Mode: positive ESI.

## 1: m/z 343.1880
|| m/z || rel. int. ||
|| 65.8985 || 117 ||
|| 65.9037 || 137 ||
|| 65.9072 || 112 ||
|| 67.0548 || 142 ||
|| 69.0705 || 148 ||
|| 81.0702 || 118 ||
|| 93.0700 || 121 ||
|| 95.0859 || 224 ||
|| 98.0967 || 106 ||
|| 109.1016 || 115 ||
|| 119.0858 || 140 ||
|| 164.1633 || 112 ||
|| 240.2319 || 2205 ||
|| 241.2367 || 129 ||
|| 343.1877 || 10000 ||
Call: Low-mass fragments fit 119.0858 C9H11+, 109.1016 C8H13+, 95.0859 C7H11+, 93.0700 C7H9+, 81.0702 C6H9+, 69.0705 C5H9+, 67.0548 C5H7+. Retention 4.8 min.

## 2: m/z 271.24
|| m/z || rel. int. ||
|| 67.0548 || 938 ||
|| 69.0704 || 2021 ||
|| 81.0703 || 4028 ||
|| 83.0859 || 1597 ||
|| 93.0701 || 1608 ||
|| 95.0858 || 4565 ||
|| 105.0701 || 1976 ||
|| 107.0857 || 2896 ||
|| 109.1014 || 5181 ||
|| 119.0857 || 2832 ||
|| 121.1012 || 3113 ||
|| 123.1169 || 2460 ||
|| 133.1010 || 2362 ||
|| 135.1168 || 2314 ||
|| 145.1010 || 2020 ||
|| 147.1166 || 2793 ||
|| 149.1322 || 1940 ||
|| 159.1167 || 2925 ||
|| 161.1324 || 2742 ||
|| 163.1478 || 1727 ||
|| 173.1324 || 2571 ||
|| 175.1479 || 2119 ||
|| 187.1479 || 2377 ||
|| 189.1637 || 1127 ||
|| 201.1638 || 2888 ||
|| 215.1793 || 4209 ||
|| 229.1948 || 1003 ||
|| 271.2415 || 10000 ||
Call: Low-mass fragments fit 173.1324 C13H17+, 161.1324 C12H17+, 159.1167 C12H15+, 149.1322 C11H17+, 147.1166 C11H15+, 145.1010 C11H13+, 109.1014 C8H13+, 107.0857 C8H11+, 95.0858 C7H11+, 93.0701 C7H9+, 83.0859 C6H11+, 81.0703 C6H9+, 69.0704 C5H9+, 67.0548 C5H7+. Retention 5.0 min.

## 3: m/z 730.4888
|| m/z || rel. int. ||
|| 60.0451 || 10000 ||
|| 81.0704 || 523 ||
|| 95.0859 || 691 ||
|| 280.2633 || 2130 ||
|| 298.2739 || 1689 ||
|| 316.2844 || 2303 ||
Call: Low-mass fragments fit 95.0859 C7H11+, 81.0704 C6H9+. Retention 4.8 min.

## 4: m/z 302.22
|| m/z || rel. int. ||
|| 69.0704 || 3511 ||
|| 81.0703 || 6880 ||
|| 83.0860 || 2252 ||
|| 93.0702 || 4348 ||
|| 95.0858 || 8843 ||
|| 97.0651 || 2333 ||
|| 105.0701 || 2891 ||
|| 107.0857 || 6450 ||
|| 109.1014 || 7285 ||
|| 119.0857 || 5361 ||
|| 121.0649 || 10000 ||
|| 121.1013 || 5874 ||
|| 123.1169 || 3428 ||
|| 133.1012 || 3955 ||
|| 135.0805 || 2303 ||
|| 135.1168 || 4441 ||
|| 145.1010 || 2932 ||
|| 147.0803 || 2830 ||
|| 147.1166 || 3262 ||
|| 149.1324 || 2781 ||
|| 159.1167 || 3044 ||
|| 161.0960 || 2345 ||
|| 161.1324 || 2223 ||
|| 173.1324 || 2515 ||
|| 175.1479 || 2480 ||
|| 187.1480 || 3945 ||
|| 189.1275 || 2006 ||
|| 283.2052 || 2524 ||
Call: Tentative composition C20H29O2+. What was isolated is the M+1 isotope of that ion. Confidence 0.83. Retention 5.0 min.

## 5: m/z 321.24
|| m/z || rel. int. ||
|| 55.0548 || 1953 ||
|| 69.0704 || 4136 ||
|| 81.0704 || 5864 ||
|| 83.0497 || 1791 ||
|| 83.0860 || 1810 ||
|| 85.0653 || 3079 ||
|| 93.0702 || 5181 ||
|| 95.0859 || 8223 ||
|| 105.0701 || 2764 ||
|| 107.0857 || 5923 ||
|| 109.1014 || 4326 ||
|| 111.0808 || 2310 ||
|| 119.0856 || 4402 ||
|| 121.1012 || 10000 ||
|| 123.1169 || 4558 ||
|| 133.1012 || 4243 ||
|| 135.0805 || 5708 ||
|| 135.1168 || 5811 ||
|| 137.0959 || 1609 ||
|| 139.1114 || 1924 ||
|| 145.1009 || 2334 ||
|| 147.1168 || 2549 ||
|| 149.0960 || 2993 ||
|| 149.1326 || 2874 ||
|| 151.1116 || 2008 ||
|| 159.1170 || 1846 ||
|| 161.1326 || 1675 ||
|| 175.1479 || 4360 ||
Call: Low-mass fragments fit 119.0856 C9H11+, 111.0808 C7H11O+, 109.1014 C8H13+, 107.0857 C8H11+, 105.0701 C8H9+, 95.0859 C7H11+, 93.0702 C7H9+, 85.0653 C5H9O+, 83.0860 C6H11+, 83.0497 C5H7O+, 81.0704 C6H9+, 69.0704 C5H9+, 55.0548 C4H7+. Retention 4.8 min.

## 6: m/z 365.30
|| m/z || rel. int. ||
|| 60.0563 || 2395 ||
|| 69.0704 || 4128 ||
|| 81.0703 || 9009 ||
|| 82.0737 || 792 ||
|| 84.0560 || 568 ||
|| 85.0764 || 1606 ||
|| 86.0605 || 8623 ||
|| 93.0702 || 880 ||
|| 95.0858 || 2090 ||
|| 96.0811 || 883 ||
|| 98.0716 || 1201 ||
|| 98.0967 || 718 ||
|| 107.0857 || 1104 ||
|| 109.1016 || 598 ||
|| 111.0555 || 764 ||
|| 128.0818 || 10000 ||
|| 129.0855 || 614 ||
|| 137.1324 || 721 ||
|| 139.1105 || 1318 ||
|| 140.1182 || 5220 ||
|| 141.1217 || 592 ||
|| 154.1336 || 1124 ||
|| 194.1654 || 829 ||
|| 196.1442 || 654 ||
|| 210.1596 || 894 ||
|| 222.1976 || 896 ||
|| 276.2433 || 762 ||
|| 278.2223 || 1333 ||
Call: Low-mass fragments fit 154.1336 C8H16N3+, 140.1182 C7H14N3+, 137.1324 C10H17+, 128.0818 C5H10N3O+, 111.0555 C5H7N2O+, 109.1016 C8H13+, 107.0857 C8H11+, 98.0967 C6H12N+, 98.0716 C4H8N3+, 96.0811 C6H10N+, 95.0858 C7H11+, 93.0702 C7H9+, 86.0605 C4H8NO+, 85.0764 C4H9N2+, 84.0560 C3H6N3+, 81.0703 C6H9+, 69.0704 C5H9+. Retention 4.8 min.

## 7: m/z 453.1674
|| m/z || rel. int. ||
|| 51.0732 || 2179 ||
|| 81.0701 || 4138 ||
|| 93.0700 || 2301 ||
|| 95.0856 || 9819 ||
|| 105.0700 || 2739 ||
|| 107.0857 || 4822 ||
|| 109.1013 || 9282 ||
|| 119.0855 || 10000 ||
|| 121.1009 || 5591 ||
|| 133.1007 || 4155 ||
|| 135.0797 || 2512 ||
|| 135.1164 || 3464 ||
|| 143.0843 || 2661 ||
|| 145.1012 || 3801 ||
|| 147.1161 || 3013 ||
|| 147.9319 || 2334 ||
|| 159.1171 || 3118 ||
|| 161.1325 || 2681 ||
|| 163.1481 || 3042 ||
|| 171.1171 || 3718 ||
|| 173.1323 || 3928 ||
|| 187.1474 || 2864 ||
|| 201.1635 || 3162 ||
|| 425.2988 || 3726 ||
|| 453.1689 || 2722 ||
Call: Low-mass fragments fit 173.1323 C13H17+, 171.1171 C13H15+, 163.1481 C12H19+, 161.1325 C12H17+, 159.1171 C12H15+, 145.1012 C11H13+, 119.0855 C9H11+, 109.1013 C8H13+, 107.0857 C8H11+, 105.0700 C8H9+, 95.0856 C7H11+, 93.0700 C7H9+, 81.0701 C6H9+. Retention 4.8 min.

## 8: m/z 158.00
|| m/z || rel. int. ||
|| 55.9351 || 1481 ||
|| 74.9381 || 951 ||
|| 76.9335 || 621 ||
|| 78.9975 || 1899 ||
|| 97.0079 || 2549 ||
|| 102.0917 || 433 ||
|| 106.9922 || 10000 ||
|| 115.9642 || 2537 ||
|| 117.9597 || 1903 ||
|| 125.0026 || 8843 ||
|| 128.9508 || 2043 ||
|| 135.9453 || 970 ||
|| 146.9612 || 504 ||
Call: Reads as inorganic or metal-containing ion. This scan alone may not settle the call. Confidence 0.78. Retention 4.8 min.

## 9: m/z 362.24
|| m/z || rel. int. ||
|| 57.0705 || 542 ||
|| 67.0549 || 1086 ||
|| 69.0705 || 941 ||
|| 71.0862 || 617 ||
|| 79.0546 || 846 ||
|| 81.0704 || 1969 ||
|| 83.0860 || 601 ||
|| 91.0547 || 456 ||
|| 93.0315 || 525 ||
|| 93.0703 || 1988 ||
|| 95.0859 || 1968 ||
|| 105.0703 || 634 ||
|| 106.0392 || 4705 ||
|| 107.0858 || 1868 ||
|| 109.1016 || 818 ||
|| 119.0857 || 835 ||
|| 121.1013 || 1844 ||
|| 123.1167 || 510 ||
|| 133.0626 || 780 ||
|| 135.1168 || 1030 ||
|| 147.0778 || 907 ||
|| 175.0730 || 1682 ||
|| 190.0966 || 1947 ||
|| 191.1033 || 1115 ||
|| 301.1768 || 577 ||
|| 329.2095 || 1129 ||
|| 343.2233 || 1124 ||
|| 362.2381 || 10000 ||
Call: Low-mass fragments fit 119.0857 C9H11+, 109.1016 C8H13+, 107.0858 C8H11+, 105.0703 C8H9+, 95.0859 C7H11+, 93.0703 C7H9+, 91.0547 C7H7+, 83.0860 C6H11+, 81.0704 C6H9+, 79.0546 C6H7+, 71.0862 C5H11+, 69.0705 C5H9+, 67.0549 C5H7+, 57.0705 C4H9+. Retention 4.9 min.

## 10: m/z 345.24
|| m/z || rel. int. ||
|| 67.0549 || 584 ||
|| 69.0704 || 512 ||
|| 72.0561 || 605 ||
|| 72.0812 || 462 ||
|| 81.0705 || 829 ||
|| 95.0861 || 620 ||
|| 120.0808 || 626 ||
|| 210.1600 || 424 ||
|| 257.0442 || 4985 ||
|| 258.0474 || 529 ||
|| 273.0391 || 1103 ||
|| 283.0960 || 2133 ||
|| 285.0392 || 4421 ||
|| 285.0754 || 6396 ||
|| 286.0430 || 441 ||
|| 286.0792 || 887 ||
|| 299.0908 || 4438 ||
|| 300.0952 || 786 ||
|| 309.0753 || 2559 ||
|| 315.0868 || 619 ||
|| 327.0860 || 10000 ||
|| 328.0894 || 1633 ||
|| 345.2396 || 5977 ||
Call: Low-mass fragments fit 120.0808 C8H10N+, 95.0861 C7H11+, 81.0705 C6H9+, 72.0561 C2H6N3+, 69.0704 C5H9+, 67.0549 C5H7+. Retention 5.0 min.

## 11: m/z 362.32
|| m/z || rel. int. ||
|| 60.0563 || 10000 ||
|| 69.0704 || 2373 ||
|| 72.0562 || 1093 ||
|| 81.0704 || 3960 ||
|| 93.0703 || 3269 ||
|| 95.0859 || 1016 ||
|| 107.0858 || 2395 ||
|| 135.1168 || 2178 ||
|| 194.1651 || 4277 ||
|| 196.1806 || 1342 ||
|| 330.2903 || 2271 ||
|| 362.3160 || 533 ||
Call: Low-mass fragments fit 107.0858 C8H11+, 95.0859 C7H11+, 93.0703 C7H9+, 81.0704 C6H9+, 72.0562 C2H6N3+, 69.0704 C5H9+. Retention 4.8 min.

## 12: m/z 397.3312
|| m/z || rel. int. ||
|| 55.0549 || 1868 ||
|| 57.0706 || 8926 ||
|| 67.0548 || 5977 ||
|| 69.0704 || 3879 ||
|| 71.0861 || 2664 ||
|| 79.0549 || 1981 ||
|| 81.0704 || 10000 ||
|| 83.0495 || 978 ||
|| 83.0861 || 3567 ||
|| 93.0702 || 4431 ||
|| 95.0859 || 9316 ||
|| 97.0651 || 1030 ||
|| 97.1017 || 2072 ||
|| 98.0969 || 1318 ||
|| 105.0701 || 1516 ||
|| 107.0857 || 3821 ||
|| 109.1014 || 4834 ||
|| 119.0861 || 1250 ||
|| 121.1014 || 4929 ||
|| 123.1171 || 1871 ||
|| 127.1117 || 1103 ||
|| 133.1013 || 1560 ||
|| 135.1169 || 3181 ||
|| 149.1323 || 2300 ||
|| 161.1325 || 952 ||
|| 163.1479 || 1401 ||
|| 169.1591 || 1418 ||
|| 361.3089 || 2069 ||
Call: Low-mass fragments fit 169.1591 C11H21O+, 163.1479 C12H19+, 161.1325 C12H17+, 149.1323 C11H17+, 127.1117 C8H15O+, 119.0861 C9H11+, 109.1014 C8H13+, 107.0857 C8H11+, 105.0701 C8H9+, 98.0969 C6H12N+, 97.1017 C7H13+, 97.0651 C6H9O+, 95.0859 C7H11+, 93.0702 C7H9+, 83.0861 C6H11+, 83.0495 C5H7O+, 81.0704 C6H9+, 79.0549 C6H7+, 71.0861 C5H11+, 69.0704 C5H9+, 67.0548 C5H7+. Retention 4.7 min.

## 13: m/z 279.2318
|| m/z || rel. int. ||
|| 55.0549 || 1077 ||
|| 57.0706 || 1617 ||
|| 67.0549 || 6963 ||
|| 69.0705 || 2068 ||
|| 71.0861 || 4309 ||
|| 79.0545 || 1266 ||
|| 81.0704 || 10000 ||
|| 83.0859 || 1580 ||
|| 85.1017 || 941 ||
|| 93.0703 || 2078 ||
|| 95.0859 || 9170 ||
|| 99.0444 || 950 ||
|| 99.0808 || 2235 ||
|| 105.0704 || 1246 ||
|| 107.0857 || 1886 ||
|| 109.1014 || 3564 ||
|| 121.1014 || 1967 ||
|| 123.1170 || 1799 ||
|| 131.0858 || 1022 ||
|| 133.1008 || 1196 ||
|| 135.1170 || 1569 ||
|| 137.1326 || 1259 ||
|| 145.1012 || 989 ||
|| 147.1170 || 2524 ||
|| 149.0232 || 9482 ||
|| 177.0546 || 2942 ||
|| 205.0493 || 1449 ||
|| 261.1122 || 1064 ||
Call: Low-mass fragments fit 147.1170 C11H15+, 137.1326 C10H17+, 109.1014 C8H13+, 107.0857 C8H11+, 105.0704 C8H9+, 99.0808 C6H11O+, 99.0444 C5H7O2+, 95.0859 C7H11+, 93.0703 C7H9+, 85.1017 C6H13+, 83.0859 C6H11+, 81.0704 C6H9+, 79.0545 C6H7+, 71.0861 C5H11+, 69.0705 C5H9+, 67.0549 C5H7+. Retention 4.7 min.

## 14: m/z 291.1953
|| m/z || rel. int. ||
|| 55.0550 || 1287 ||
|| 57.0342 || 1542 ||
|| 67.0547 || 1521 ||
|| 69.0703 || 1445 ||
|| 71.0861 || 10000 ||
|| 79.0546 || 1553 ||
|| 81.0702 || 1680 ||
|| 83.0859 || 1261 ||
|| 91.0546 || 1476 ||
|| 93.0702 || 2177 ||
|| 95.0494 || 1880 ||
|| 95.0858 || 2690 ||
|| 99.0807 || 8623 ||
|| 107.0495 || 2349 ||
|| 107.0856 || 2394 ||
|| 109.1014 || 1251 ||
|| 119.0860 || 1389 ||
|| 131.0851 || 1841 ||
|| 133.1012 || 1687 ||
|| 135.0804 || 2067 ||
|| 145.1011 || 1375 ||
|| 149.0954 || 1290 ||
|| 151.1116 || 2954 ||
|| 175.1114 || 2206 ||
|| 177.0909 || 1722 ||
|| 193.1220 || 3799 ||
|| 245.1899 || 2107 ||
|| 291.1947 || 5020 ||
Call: Low-mass fragments fit 151.1116 C10H15O+, 145.1011 C11H13+, 135.0804 C9H11O+, 119.0860 C9H11+, 109.1014 C8H13+, 107.0856 C8H11+, 107.0495 C7H7O+, 99.0807 C6H11O+, 95.0858 C7H11+, 95.0494 C6H7O+, 93.0702 C7H9+, 91.0546 C7H7+, 83.0859 C6H11+, 81.0702 C6H9+, 79.0546 C6H7+, 71.0861 C5H11+, 69.0703 C5H9+, 67.0547 C5H7+. Retention 4.9 min.

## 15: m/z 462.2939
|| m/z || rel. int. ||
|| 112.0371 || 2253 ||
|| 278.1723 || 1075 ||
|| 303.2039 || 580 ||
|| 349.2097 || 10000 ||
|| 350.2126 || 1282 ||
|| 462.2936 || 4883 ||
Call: No annotation. Retention 5.0 min.

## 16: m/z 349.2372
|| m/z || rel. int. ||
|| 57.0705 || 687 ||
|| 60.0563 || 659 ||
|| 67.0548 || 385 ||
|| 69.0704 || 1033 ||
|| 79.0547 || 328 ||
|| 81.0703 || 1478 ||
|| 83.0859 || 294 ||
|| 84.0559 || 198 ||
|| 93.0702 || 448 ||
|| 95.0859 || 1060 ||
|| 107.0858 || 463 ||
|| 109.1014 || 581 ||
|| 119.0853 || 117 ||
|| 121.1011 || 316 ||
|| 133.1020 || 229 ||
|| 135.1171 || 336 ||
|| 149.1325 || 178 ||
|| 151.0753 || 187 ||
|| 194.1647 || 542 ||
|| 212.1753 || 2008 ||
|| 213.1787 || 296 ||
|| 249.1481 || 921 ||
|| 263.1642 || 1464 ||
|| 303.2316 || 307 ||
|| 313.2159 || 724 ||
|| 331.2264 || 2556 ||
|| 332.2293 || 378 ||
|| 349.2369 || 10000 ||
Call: Low-mass fragments fit 149.1325 C11H17+, 109.1014 C8H13+, 107.0858 C8H11+, 95.0859 C7H11+, 93.0702 C7H9+, 84.0559 C3H6N3+, 83.0859 C6H11+, 81.0703 C6H9+, 79.0547 C6H7+, 69.0704 C5H9+, 67.0548 C5H7+, 57.0705 C4H9+. Retention 4.7 min.

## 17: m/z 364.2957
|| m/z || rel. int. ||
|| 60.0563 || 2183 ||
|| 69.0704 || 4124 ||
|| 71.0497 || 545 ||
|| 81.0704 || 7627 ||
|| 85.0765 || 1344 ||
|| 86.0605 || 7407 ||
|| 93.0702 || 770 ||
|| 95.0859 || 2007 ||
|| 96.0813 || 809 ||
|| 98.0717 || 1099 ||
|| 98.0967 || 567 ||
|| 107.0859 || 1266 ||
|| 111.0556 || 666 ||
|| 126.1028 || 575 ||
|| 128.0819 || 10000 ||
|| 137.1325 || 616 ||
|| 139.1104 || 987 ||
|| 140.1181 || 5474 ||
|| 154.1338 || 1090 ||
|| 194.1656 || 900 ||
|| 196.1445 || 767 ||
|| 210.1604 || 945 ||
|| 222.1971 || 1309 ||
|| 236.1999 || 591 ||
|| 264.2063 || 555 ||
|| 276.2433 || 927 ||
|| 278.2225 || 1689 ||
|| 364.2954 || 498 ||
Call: Low-mass fragments fit 154.1338 C8H16N3+, 140.1181 C7H14N3+, 137.1325 C10H17+, 128.0819 C5H10N3O+, 126.1028 C6H12N3+, 111.0556 C5H7N2O+, 107.0859 C8H11+, 98.0967 C6H12N+, 98.0717 C4H8N3+, 96.0813 C6H10N+, 95.0859 C7H11+, 93.0702 C7H9+, 86.0605 C4H8NO+, 85.0765 C4H9N2+, 81.0704 C6H9+, 71.0497 C4H7O+, 69.0704 C5H9+. Retention 4.8 min.

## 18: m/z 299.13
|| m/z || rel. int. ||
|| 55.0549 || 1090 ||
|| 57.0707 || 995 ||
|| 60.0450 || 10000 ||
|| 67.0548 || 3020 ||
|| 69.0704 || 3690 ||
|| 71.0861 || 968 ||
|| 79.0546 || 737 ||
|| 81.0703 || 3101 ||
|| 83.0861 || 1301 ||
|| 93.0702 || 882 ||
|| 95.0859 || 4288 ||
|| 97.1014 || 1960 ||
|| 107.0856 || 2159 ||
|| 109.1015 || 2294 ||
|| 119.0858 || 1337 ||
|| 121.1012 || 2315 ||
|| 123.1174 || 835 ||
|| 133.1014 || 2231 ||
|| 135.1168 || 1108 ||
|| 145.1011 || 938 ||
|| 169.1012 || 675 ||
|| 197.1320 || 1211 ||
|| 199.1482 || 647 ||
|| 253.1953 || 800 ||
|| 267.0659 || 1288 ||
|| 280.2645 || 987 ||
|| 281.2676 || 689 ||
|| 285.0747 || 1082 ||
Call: Low-mass fragments fit 169.1012 C13H13+, 145.1011 C11H13+, 119.0858 C9H11+, 109.1015 C8H13+, 107.0856 C8H11+, 97.1014 C7H13+, 95.0859 C7H11+, 93.0702 C7H9+, 83.0861 C6H11+, 81.0703 C6H9+, 79.0546 C6H7+, 71.0861 C5H11+, 69.0704 C5H9+, 67.0548 C5H7+, 60.0450 C2H6NO+. Retention 4.8 min.

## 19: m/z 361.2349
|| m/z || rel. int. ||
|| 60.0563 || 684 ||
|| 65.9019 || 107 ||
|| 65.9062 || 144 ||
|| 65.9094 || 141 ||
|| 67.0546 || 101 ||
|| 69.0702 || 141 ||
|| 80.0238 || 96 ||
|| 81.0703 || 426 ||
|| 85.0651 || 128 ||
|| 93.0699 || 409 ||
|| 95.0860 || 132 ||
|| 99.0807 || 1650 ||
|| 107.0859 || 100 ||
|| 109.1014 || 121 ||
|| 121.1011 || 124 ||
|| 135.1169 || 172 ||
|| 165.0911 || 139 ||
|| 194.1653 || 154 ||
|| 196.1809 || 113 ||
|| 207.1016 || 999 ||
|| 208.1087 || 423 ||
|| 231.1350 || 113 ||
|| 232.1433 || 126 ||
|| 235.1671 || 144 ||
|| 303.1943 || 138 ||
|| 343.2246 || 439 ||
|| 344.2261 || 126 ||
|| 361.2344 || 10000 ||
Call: Low-mass fragments fit 109.1014 C8H13+, 107.0859 C8H11+, 99.0807 C6H11O+, 95.0860 C7H11+, 93.0699 C7H9+, 85.0651 C5H9O+, 81.0703 C6H9+, 69.0702 C5H9+, 67.0546 C5H7+. Retention 5.0 min.

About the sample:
Source: Euphorbiaceae
Mass spectrometer: Q-Exactive Plus
Preparation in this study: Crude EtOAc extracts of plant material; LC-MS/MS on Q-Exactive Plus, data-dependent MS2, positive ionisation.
Setting: New Caledonia
Method: Q-Exactive Plus, ddMS2, positive mode
Material: plant crude extract
Extract: ethyl acetate
Data set: New Caledonian Euphorbiaceae part2
